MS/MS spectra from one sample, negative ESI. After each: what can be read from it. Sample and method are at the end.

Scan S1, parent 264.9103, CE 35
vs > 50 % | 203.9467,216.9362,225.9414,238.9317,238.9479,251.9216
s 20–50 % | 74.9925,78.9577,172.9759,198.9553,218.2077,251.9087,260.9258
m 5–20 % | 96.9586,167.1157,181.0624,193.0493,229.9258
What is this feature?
Reads as inorganic or metal-containing ion. The spectrum may be mixed. Elutes at 13.6 min.

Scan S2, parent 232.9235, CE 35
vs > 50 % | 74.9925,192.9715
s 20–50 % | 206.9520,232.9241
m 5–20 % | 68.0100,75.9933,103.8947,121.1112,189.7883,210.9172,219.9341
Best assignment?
Reads as inorganic or metal-containing ion. Elutes at 15.9 min.

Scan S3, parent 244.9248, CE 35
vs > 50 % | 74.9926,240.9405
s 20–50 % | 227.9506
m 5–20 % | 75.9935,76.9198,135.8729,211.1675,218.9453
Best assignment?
Reads as inorganic or metal-containing ion. Elutes at 16.8 min.

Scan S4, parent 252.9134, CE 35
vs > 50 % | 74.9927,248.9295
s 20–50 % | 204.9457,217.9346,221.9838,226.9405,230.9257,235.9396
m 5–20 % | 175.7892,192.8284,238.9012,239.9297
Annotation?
Reads as inorganic or metal-containing ion. Elutes at 14.2 min.

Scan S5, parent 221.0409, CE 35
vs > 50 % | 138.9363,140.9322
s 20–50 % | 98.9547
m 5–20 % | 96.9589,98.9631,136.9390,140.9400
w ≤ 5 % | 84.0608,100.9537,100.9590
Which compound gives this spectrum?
Reads as inorganic or metal-containing ion. The spectrum may be mixed. Elutes at 14.5 min.

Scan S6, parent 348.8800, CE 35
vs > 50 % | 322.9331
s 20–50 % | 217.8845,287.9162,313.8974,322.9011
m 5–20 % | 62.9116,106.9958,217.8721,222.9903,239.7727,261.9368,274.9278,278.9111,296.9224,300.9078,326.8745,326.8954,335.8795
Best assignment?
Reads as inorganic or metal-containing ion. Elutes at 13.7 min.

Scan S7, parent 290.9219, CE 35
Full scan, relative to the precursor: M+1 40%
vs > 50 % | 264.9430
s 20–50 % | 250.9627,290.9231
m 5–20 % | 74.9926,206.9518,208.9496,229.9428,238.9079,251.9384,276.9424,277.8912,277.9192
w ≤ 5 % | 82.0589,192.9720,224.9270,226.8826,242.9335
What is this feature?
Reads as inorganic or metal-containing ion. Elutes at 14.0 min.

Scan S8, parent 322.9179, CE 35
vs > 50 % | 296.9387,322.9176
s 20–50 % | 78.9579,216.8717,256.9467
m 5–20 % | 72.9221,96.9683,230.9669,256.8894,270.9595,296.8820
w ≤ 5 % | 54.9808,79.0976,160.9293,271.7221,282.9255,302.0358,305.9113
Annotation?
Reads as inorganic or metal-containing ion. Elutes at 13.2 min.

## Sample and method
Mass spectrometer: Q Exactive
Run details: material: marine particulate matter on filter; treatment: unamended control (no labelled homarine); time: 0 hours; method: HILIC negative mode DDA; setting: Puget Sound seawater, 8 m depth, summer; latitude and longitude as deposited: 48.15 N, 123.01 W
Data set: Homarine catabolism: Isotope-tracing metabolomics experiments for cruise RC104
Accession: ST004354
